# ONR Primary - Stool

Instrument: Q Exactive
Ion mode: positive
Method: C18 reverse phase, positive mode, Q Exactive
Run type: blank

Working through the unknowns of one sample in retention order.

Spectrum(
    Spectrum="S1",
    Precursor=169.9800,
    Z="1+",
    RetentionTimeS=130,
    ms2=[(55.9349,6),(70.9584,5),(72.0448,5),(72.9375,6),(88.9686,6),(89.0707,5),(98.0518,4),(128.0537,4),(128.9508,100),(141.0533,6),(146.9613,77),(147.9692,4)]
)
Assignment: Reads as inorganic or metal-containing ion. (p = 0.80)

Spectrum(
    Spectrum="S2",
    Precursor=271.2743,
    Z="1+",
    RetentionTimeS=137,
    ms2=[(50.0719,3),(71.0859,3),(148.0052,3),(205.9664,4),(240.2323,100,"C15H30NO+ (loss of CH5N)"),(241.2374,4),(254.2476,16,"C16H32NO+ (loss of NH3)"),(271.2741,29,"C16H35N2O+ precursor")]
)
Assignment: Likely formula C16H34N2O ([M+H]+, ion C16H35N2O+). (p = 0.99).
Candidates for C16H34N2O [M+H]+, with the chance of each: N-[3-(methylamino)propyl]dodecanamide, CCCCCCCCCCCC(=O)NCCCNC: 0.30; N-(3-aminopropyl)-N-methyldodecanamide, CCCCCCCCCCCC(=O)N(C)CCCN: 0.07; none of these: 0.63

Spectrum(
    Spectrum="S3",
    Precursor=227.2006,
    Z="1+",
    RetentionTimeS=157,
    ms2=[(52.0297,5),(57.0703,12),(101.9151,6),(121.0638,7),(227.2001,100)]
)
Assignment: Best ion formula, uncertain: C14H27O2+.

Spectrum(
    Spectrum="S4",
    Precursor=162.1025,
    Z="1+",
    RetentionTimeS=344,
    ms2=[(70.9053,3),(75.0957,3),(96.0444,4),(110.0710,5,"C5H8N3+ (loss of C4H4)"),(119.0606,4,"C7H7N2+ (loss of C2H5N)"),(122.0840,26,"C7H10N2+•"),(162.1025,100,"C9H12N3+ precursor")]
)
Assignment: Likely formula C9H11N3 ([M+H]+, ion C9H12N3+). (p = 0.87)

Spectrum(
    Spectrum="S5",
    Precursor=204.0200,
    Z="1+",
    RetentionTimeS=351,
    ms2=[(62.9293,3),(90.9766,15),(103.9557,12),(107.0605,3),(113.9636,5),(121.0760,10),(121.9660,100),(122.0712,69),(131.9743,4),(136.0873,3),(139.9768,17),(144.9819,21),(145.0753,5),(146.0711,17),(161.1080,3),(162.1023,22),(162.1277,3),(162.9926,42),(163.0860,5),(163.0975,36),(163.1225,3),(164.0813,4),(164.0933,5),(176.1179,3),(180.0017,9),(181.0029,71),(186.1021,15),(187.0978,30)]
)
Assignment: Reads as metal adduct ion. (p = 0.71)

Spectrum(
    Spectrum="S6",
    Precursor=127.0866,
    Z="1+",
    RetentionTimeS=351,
    ms2=[(57.9352,22),(58.0655,11,"C3H8N+ (loss of C3H3NO)"),(59.0608,66,"C2H7N2+ (loss of C4H4O)"),(59.9306,6),(60.0449,4),(68.0499,10,"C4H6N+ (loss of C2H5NO)"),(69.0337,23,"C4H5O+ (loss of C2H6N2)"),(76.9331,3),(83.0604,4,"C4H7N2+ (loss of C2H4O)"),(84.0446,3),(84.0558,5),(84.0640,2),(84.0809,2),(85.0396,4),(85.0511,4),(85.0761,100,"C4H9N2+ (loss of C2H2O)"),(86.0349,4),(86.0601,9,"C4H8NO+ (loss of C2H3N)"),(86.0794,8),(86.0965,3),(98.0711,2),(99.0916,8,"C5H11N2+ (loss of CO)"),(109.0760,9,"C6H9N2+ (loss of H2O)"),(110.0599,9,"C6H8NO+ (loss of NH3)"),(116.9717,26),(117.9597,7),(118.9673,18),(127.0866,83,"C6H11N2O+ precursor")]
)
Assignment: Likely formula C6H10N2O ([M+H]+, ion C6H11N2O+). (p = 0.90).
Candidates for C6H10N2O [M+H]+, with the chance of each: 2,4-dimethyl-4,5-dihydro-1H-pyrimidin-6-one, CC1=NC(C)CC(=O)N1: 0.26; 2-methyl-1,4,5,6-tetrahydro-1,3-diazepin-7-one, CC1=NCCCC(=O)N1: 0.06; none of these: 0.68

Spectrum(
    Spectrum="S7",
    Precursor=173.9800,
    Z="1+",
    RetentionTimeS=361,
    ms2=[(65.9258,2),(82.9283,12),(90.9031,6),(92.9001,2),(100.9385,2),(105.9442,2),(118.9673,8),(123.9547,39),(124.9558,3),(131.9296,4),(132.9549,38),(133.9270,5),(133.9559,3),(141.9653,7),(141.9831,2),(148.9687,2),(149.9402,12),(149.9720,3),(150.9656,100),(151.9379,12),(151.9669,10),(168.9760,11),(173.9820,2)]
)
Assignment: Reads as inorganic or metal-containing ion. (p = 0.80)

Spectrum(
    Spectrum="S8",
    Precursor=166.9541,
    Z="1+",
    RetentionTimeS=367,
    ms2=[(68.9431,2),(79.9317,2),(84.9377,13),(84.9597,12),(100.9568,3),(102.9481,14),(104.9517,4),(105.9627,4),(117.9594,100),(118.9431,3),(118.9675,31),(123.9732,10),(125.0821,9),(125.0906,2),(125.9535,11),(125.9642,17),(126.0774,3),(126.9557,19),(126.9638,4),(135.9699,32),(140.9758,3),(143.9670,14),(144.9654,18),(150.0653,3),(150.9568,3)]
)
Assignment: Reads as inorganic or metal-containing ion. (p = 0.80)
